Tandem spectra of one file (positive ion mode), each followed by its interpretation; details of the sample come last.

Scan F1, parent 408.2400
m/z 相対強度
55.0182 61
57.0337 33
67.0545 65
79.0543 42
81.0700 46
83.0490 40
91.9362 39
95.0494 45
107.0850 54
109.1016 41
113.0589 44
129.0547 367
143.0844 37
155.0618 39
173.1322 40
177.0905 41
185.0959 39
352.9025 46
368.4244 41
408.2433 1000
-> Low-mass fragments fit 173.1322 C13H17+, 129.0547 C6H9O3+, 109.1016 C8H13+, 107.0850 C8H11+, 95.0494 C6H7O+, 83.0490 C5H7O+, 81.0700 C6H9+, 79.0543 C6H7+, 67.0545 C5H7+, 57.0337 C3H5O+, 55.0182 C3H3O+. Tentative formulas, best first: C19H38NO6S+ (score 0.33, explains 77%). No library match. Retention time: 4.8 min.

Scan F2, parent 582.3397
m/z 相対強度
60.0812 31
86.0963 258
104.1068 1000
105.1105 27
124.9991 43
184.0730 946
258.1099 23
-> Low-mass fragments fit 104.1068 C5H14NO+, 86.0963 C5H12N+. Commonly read as 104.1068 (choline), though other structures fit. Tentative formulas, best first: C32H49NNaO7+ (score 0.13, explains 88%). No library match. Retention time: 4.8 min.

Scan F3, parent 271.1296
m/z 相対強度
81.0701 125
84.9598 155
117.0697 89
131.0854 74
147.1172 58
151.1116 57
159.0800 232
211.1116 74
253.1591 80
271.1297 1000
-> Tentative composition C15H20NaO3+. (p = 0.66). Retention time: 4.9 min.
Chance of each structure for C15H20O3 [M+Na]+: Glechomafuran, Cc1coc2c1CC1OC1(C)CCC1OC1(C)C2, p=10% | none of these, p=90%
Peaks: 81.0701 C6H9+ | 117.0697 C9H9+ | 131.0854 C10H11+ | 147.1172 C11H15+ | 151.1116 C10H15O+ | 159.0800 C11H11O+ | 211.1116 C15H15O+ loss of H5NaO2 | 271.1297 C15H20NaO3+ precursor

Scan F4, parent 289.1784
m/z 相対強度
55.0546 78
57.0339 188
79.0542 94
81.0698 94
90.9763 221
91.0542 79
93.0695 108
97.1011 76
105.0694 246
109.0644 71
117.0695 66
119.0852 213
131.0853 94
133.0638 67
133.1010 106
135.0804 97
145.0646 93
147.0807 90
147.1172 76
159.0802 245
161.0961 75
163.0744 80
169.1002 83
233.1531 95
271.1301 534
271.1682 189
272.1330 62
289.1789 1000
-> Tentative composition C18H25O3+. (p = 0.67). Retention time: 4.9 min.
Peaks: 55.0546 C4H7+ | 57.0339 C3H5O+ | 79.0542 C6H7+ | 81.0698 C6H9+ | 91.0542 C7H7+ | 93.0695 C7H9+ | 97.1011 C7H13+ | 105.0694 C8H9+ | 109.0644 C7H9O+ | 117.0695 C9H9+ | 119.0852 C9H11+ | 131.0853 C10H11+ | 133.0638 C9H9O+ | 133.1010 C10H13+ | 135.0804 C9H11O+ | 145.0646 C10H9O+ | 147.0807 C10H11O+ | 147.1172 C11H15+ | 159.0802 C11H11O+ | 161.0961 C11H13O+ | 163.0744 C10H11O2+ | 169.1002 C13H13+ | 233.1531 C15H21O2+ loss of C3H4O | 271.1682 C18H23O2+ loss of H2O | 289.1789 C18H25O3+ precursor

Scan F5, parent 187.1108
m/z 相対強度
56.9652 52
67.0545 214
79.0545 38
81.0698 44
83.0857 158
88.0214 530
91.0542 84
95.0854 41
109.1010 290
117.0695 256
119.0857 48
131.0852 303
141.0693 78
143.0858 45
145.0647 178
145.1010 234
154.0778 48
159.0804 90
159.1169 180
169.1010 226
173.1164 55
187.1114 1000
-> Tentative composition C13H15O+. (p = 0.54). Retention time: 4.9 min.
Peaks: 67.0545 C5H7+ | 79.0545 C6H7+ | 81.0698 C6H9+ | 83.0857 C6H11+ | 91.0542 C7H7+ loss of C6H8O | 95.0854 C7H11+ loss of C6H4O | 117.0695 C9H9+ loss of C4H6O | 119.0857 C9H11+ loss of C4H4O | 131.0852 C10H11+ loss of C3H4O | 141.0693 C11H9+ loss of C2H6O | 143.0858 C11H11+ loss of C2H4O | 145.0647 C10H9O+ loss of C3H6 | 145.1010 C11H13+ loss of C2H2O | 159.0804 C11H11O+ loss of C2H4 | 159.1169 C12H15+ loss of CO | 169.1010 C13H13+ loss of H2O | 187.1114 C13H15O+ precursor

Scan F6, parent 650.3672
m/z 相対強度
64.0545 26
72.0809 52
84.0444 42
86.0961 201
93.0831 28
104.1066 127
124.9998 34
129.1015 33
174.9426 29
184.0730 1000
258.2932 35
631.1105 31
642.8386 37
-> Tentative composition C31H57NO11P+. Likely class: Glycerophospholipids. (p = 0.79). Retention time: 4.9 min.
Peaks: 72.0809 C4H10N+ | 84.0444 C4H6NO+ | 86.0961 C5H12N+ | 104.1066 C5H14NO+ | 184.0730 C5H15NO4P+

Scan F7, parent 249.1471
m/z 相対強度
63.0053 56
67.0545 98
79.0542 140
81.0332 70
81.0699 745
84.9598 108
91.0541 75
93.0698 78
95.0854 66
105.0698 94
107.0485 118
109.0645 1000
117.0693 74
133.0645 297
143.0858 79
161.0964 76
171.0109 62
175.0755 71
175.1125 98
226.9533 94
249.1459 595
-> Low-mass fragments fit 143.0858 C11H11+, 117.0693 C9H9+, 109.0645 C7H9O+, 105.0698 C8H9+, 95.0854 C7H11+, 93.0698 C7H9+, 91.0541 C7H7+, 81.0699 C6H9+, 81.0332 C5H5O+, 79.0542 C6H7+, 67.0545 C5H7+. Tentative formulas, best first: C15H21O3+ (score 0.38, explains 80%). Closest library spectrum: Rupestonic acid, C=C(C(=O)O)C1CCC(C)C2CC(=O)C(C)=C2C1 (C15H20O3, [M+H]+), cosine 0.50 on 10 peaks; too weak to name it. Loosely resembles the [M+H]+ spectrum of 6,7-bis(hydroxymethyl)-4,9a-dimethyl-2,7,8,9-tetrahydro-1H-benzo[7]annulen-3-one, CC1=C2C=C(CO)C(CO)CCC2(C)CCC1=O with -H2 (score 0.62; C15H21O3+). Retention time: 4.9 min.

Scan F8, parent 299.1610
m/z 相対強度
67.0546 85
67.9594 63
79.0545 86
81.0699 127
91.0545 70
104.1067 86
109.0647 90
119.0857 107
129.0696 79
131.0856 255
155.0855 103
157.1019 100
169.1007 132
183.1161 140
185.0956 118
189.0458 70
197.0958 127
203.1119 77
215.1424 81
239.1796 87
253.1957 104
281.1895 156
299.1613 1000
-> Low-mass fragments fit 131.0856 C10H11+, 129.0696 C10H9+, 119.0857 C9H11+, 109.0647 C7H9O+, 104.1067 C5H14NO+, 91.0545 C7H7+, 81.0699 C6H9+, 79.0545 C6H7+, 67.0546 C5H7+. Commonly read as 104.1067 (choline), 91.0545 (benzyl or tropylium), though other structures fit. Formula: undetermined. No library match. Retention time: 4.9 min.

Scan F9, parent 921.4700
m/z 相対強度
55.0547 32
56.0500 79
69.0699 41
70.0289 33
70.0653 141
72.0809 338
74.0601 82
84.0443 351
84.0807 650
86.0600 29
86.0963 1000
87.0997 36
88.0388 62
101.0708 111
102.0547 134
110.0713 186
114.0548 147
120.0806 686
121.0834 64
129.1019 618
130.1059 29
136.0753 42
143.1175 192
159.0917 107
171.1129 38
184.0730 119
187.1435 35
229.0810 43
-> Low-mass fragments fit 159.0917 C10H11N2+, 143.1175 C7H15N2O+, 129.1019 C6H13N2O+, 120.0806 C8H10N+, 114.0548 C5H8NO2+, 110.0713 C5H8N3+, 102.0547 C4H8NO2+, 101.0708 C4H9N2O+, 88.0388 C3H6NO2+, 86.0963 C5H12N+, 84.0807 C5H10N+, 84.0443 C4H6NO+, 74.0601 C3H8NO+, 72.0809 C4H10N+, 70.0653 C4H8N+, 56.0500 C3H6N+. Commonly read as 120.0806 (phenylalanine immonium), 110.0713 (histidine immonium), 84.0807 (lysine or pipecolate immonium), though other structures fit. Formula: undetermined. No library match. Retention time: 4.9 min.

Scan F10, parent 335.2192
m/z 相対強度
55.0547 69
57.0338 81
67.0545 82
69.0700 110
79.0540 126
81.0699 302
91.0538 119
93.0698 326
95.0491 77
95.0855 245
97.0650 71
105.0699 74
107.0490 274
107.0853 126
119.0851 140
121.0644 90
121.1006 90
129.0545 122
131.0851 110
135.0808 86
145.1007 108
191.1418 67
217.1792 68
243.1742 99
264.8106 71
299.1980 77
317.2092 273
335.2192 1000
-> Tentative composition C18H32NaO4+. (p = 0.64). Retention time: 5.0 min.
Peaks: 55.0547 C4H7+ | 57.0338 C3H5O+ | 67.0545 C5H7+ | 69.0700 C5H9+ | 79.0540 C6H7+ | 81.0699 C6H9+ | 91.0538 C7H7+ | 93.0698 C7H9+ | 95.0491 C6H7O+ | 95.0855 C7H11+ | 97.0650 C6H9O+ | 105.0699 C8H9+ | 107.0490 C7H7O+ | 107.0853 C8H11+ | 119.0851 C9H11+ | 121.0644 C8H9O+ | 121.1006 C9H13+ | 129.0545 C6H9O3+ | 131.0851 C10H11+ | 135.0808 C9H11O+ | 145.1007 C11H13+ | 191.1418 C13H19O+ | 217.1792 C12H25O3+ | 243.1742 C17H23O+ loss of CH9NaO3 | 317.2092 C18H30NaO3+ loss of H2O | 335.2192 C18H32NaO4+ precursor

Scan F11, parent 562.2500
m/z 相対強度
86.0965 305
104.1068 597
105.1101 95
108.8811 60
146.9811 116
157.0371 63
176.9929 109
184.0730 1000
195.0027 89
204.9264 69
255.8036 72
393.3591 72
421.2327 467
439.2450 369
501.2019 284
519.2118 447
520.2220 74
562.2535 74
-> Precursor loses C2H8NO4P to 421.2327. Low-mass fragments fit 104.1068 C5H14NO+, 86.0965 C5H12N+. Commonly read as 104.1068 (choline), though other structures fit. Formula: undetermined. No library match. Retention time: 5.1 min.

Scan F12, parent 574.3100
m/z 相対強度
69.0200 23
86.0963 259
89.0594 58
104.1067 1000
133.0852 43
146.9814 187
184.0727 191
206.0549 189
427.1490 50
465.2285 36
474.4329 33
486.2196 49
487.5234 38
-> Tentative composition C26H50NNaO9P+. (p = 0.66). Retention time: 5.2 min.
Peaks: 86.0963 C5H12N+ | 89.0594 C4H9O2+ | 104.1067 C5H14NO+ | 133.0852 C6H13O3+ | 146.9814 C2H5NaO4P+ | 206.0549 C5H14NNaO4P+

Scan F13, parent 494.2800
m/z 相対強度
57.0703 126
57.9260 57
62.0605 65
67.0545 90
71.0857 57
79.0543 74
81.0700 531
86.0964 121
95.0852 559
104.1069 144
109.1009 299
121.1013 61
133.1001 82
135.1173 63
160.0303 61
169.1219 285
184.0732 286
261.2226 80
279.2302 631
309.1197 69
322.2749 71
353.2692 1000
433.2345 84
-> Low-mass fragments fit 169.1219 C10H17O2+, 121.1013 C9H13+, 109.1009 C8H13+, 104.1069 C5H14NO+, 95.0852 C7H11+, 86.0964 C5H12N+, 81.0700 C6H9+, 79.0543 C6H7+, 71.0857 C5H11+, 67.0545 C5H7+, 62.0605 C2H8NO+, 57.0703 C4H9+. Formula: undetermined. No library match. Retention time: 5.2 min.

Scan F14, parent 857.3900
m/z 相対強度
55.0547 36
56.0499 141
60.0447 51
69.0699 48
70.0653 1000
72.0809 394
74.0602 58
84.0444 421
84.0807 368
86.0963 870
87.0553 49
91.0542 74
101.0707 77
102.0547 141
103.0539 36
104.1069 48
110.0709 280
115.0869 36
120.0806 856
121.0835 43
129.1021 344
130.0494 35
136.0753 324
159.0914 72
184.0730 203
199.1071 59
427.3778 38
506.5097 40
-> Low-mass fragments fit 159.0914 C10H11N2+, 136.0753 C8H10NO+, 129.1021 C6H13N2O+, 120.0806 C8H10N+, 110.0709 C5H8N3+, 102.0547 C4H8NO2+, 101.0707 C4H9N2O+, 91.0542 C7H7+, 86.0963 C5H12N+, 84.0807 C5H10N+, 84.0444 C4H6NO+, 74.0602 C3H8NO+, 72.0809 C4H10N+, 70.0653 C4H8N+, 60.0447 C2H6NO+, 56.0499 C3H6N+. Commonly read as 136.0753 (tyrosine immonium), 120.0806 (phenylalanine immonium), 110.0709 (histidine immonium), though other structures fit. Formula: undetermined. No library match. Retention time: 5.2 min.

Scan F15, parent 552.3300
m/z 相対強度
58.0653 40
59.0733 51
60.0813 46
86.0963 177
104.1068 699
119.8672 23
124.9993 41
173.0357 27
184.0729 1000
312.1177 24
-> Tentatively the lipid LPC 18:2;O2 (C26H50NO9P, [M+H]+). (p = 0.91). Retention time: 5.3 min.
Peaks: 58.0653 C3H8N+ | 60.0813 C3H10N+ | 86.0963 C5H12N+ | 104.1068 C5H14NO+ | 124.9993 C2H6O4P+ | 184.0729 C5H15NO4P+

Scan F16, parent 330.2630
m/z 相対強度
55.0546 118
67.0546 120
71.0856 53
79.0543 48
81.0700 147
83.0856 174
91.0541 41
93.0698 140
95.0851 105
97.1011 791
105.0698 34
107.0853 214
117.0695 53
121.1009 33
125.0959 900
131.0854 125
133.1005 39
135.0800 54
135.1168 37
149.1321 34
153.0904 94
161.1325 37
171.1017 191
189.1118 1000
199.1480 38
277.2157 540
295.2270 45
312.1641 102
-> Likely formula C18H32O4 ([M+NH4]+, ion C18H36NO4+). Likely class: Fatty Acyls. (p = 0.73). Retention time: 5.4 min.
Chance of each structure for C18H32O4 [M+NH4]+: 9-[(Z)-non-2-enoxy]-9-oxononanoic acid, CCCCCCC=CCOC(=O)CCCCCCCC(=O)O, p=49% | none of these, p=51%
Peaks: 55.0546 C4H7+ | 67.0546 C5H7+ | 71.0856 C5H11+ | 79.0543 C6H7+ | 81.0700 C6H9+ | 83.0856 C6H11+ | 91.0541 C7H7+ | 93.0698 C7H9+ | 95.0851 C7H11+ | 97.1011 C7H13+ | 107.0853 C8H11+ | 117.0695 C9H9+ | 125.0959 C8H13O+ | 131.0854 C10H11+ | 135.0800 C9H11O+ | 153.0904 C9H13O2+ | 171.1017 C9H15O3+ | 189.1118 C9H17O4+ | 277.2157 C18H29O2+ loss of 2 H2O + NH3 | 295.2270 C18H31O3+ loss of H2O + NH3

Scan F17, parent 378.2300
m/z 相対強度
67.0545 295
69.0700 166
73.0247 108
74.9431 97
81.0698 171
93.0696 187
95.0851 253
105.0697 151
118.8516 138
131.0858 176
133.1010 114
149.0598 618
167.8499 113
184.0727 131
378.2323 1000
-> Tentative formulas, best first: C18H36NO5S+ (score 0.51, explains 77%). If right, neutral C18H35NO5S, [M+H]+. Assuming C18H36NO5S+: assigned ions: 149.0598 C9H9O2+, 133.1010 C10H13+, 131.0858 C10H11+, 105.0697 C8H9+, 95.0851 C7H11+, 93.0696 C7H9+, 81.0698 C6H9+, 69.0700 C5H9+, 67.0545 C5H7+. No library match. Retention time: 5.4 min.

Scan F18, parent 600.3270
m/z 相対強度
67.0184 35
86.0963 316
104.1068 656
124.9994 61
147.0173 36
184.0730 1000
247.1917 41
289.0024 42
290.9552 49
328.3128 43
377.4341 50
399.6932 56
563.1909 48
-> Likely formula C30H50NO9P ([M+H]+, ion C30H51NO9P+). Likely class: Glycerophospholipids. (p = 0.71). Retention time: 5.4 min.
Peaks: 86.0963 C5H12N+ | 104.1068 C5H14NO+ | 124.9994 C2H6O4P+ | 184.0730 C5H15NO4P+

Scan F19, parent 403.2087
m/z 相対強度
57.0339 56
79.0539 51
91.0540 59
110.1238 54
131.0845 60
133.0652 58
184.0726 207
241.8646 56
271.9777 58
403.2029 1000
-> Low-mass fragments fit 91.0540 C7H7+, 79.0539 C6H7+, 57.0339 C3H5O+. Commonly read as 91.0540 (benzyl or tropylium), though other structures fit. Formula: undetermined. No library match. Retention time: 5.4 min.

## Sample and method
Organism: Mus musculus
Acquired on: Q Exactive
Preparation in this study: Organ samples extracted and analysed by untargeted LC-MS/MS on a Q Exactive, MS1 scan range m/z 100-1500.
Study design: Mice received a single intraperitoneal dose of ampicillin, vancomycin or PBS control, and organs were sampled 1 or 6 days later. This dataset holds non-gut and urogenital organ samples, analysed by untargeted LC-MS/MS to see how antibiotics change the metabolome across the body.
Sex: female
Data set: ABX 3D Mouse Plates 22-28
